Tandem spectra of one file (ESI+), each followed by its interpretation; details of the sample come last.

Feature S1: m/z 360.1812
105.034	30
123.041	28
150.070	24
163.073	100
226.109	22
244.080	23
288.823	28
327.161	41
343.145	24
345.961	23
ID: Likely formula C20H25NO5 ([M+H]+, ion C20H26NO5+). Much of the strong signal is not assigned to this ion. tR 103 s.

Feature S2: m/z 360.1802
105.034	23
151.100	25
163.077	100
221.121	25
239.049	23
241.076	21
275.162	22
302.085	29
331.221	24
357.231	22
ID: Ion formula probably C20H26NO5+. Much of the strong signal is not assigned to this ion. tR 105 s.

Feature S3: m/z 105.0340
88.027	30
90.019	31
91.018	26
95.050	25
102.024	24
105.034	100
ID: Ion formula probably C7H5O+. A better scan would help confirm this. tR 105 s.

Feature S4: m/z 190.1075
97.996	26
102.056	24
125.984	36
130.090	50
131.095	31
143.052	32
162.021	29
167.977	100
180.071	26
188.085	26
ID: Ion formula probably C8H16NO4+. Much of the strong signal is not assigned to this ion. tR 106 s.

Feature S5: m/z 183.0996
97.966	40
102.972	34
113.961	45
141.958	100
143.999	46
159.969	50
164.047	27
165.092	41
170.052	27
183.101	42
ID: Unassigned. tR 109 s.

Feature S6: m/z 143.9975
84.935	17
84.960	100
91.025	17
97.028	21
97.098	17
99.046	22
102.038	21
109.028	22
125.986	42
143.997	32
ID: Reads as inorganic or metal-containing ion. A better scan would help confirm this. (p = 0.51). tR 110 s.

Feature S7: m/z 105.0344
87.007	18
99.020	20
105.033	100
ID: Ion formula probably C7H5O+. A better scan would help confirm this. tR 110 s.

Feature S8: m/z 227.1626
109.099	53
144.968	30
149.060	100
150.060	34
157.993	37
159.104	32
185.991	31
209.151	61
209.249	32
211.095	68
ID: Ion formula probably C13H23O3+. A better scan would help confirm this. Much of the strong signal is not assigned to this ion. tR 112 s.

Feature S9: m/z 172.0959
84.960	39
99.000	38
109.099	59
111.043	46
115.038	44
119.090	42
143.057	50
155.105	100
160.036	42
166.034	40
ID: Ion formula probably C8H14NO3+. A better scan would help confirm this. Much of the strong signal is not assigned to this ion. tR 114 s.

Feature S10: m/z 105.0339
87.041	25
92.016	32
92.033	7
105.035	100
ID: Ion formula probably C7H5O+. Possibly formed in the source. tR 117 s.

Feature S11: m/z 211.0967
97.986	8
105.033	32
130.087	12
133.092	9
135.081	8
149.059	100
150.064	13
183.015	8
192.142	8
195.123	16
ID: Likely formula C11H14O4 ([M+H]+, ion C11H15O4+). (p = 0.81). tR 118 s.
Candidates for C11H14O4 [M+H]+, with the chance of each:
  29% 2-(2-Hydroxyethoxy)ethyl benzoate, O=C(OCCOCCO)c1ccccc1
  71% none of these
Annotated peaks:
  149.059 = C9H9O2+ (C2H6O2 lost)
  135.081 = C9H11O+ (C2H4O3 lost)
  105.033 = C7H5O+

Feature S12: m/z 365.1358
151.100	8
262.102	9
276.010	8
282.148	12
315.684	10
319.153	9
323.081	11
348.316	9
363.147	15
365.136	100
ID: Ion formula probably C20H22NaO5+. This ion alone may not settle the call. tR 120 s.

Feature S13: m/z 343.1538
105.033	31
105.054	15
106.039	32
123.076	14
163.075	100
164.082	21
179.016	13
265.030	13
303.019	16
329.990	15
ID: Tentatively Di(propylene glycol) dibenzoate, CC(COCC(C)OC(=O)c1ccccc1)OC(=O)c1ccccc1 or a related isomer (C20H22O5, [M+H]+). Much of the strong signal is not assigned to this ion. tR 120 s.

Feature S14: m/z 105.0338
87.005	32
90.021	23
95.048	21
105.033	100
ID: Ion formula probably C7H5O+. A better scan would help confirm this. tR 122 s.

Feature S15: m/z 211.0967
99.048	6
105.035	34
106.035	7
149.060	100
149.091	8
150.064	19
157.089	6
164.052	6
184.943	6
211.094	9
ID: Likely 2-(2-Hydroxyethoxy)ethyl benzoate, O=C(OCCOCCO)c1ccccc1 (C11H14O4, [M+H]+). A better scan would help confirm this. (p = 0.77). tR 122 s.
Candidates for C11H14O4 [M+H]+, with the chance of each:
  77% 2-(2-Hydroxyethoxy)ethyl benzoate, O=C(OCCOCCO)c1ccccc1
  23% none of these
Annotated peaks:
  211.094 = precursor
  149.060 = C9H9O2+ (C2H6O2 lost)
  105.035 = C7H5O+ benzoyl

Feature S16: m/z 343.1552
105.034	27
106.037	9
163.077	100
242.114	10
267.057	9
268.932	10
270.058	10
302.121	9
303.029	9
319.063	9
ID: [M+H]+ of C20H22O5; best candidate, uncertain: Di(propylene glycol) dibenzoate, CC(COCC(C)OC(=O)c1ccccc1)OC(=O)c1ccccc1. (p = 0.58). tR 124 s.
Candidates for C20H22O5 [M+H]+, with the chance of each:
  58% Di(propylene glycol) dibenzoate, CC(COCC(C)OC(=O)c1ccccc1)OC(=O)c1ccccc1
  8% 2-(2-benzoyloxypropoxy)propyl benzoate, CC(COC(=O)c1ccccc1)OCC(C)OC(=O)c1ccccc1
  6% 3-(3-benzoyloxypropoxy)propyl benzoate, O=C(OCCCOCCCOC(=O)c1ccccc1)c1ccccc1
  28% none of these
Annotated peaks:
  163.077 = C10H11O2+
  105.034 = C7H5O+

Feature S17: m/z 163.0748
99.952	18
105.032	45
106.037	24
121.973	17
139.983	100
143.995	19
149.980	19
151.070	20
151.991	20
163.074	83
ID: Ion formula probably C10H11O2+. A better scan would help confirm this. Much of the strong signal is not assigned to this ion. tR 125 s.

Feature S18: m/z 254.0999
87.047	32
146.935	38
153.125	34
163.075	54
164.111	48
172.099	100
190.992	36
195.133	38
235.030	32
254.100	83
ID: Ion formula probably C10H17NNaO5+. This ion alone may not settle the call. Much of the strong signal is not assigned to this ion. tR 125 s.

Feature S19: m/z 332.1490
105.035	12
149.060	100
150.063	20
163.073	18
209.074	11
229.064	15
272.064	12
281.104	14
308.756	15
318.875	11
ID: Likely formula C18H21NO5 ([M+H]+, ion C18H22NO5+). A better scan would help confirm this. (p = 0.73). tR 125 s.
Annotated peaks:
  229.064 = C17H9O+
  149.060 = C9H9O2+

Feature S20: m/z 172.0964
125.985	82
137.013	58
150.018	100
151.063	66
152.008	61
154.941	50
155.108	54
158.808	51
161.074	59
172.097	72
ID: Ion formula probably C8H14NO3+. A better scan would help confirm this. Much of the strong signal is not assigned to this ion. tR 127 s.

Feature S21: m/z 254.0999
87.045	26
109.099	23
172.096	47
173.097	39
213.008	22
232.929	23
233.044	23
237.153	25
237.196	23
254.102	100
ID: Ion formula probably C10H17NNaO5+. This ion alone may not settle the call. Much of the strong signal is not assigned to this ion. tR 128 s.

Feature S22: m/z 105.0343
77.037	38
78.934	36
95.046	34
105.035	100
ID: Composition C7H5O+; not identified further. Possibly formed in the source. tR 135 s.

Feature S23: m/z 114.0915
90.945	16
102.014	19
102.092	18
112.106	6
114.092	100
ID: Likely formula C6H11NO ([M+H]+, ion C6H12NO+). tR 136 s.

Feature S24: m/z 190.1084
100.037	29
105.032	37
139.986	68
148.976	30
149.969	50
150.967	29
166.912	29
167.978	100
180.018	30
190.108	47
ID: Ion formula probably C8H16NO4+. A better scan would help confirm this. Much of the strong signal is not assigned to this ion. tR 137 s.

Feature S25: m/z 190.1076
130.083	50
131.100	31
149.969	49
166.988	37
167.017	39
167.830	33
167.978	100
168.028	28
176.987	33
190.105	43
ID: Ion formula probably C8H16NO4+. A better scan would help confirm this. Much of the strong signal is not assigned to this ion. tR 138 s.

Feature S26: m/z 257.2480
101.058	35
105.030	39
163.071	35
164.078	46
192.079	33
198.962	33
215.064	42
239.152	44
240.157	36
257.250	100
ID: Ion formula probably C16H33O2+. Much of the strong signal is not assigned to this ion. tR 140 s.

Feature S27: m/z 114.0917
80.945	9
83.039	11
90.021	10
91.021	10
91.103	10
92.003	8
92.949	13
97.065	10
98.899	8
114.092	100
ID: Ion formula probably C6H12NO+. tR 145 s.

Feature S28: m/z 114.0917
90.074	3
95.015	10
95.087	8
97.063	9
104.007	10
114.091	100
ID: Ion formula probably C6H12NO+. tR 149 s.

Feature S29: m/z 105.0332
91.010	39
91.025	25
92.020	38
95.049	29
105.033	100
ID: Composition C7H5O+; not identified further. A better scan would help confirm this. Much of the strong signal is not assigned to this ion. tR 149 s.

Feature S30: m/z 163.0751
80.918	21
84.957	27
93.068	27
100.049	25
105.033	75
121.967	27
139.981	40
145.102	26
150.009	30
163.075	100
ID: Ion formula probably C10H11O2+. tR 152 s.

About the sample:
Source: Homo sapiens
Mass spectrometer: maXis (Bruker Daltonics maXis series)
Study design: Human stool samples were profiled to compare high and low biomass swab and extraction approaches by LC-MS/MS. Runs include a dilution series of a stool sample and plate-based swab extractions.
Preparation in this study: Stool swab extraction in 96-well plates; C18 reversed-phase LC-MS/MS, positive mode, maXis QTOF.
Sample metadata: material: human stool
Title: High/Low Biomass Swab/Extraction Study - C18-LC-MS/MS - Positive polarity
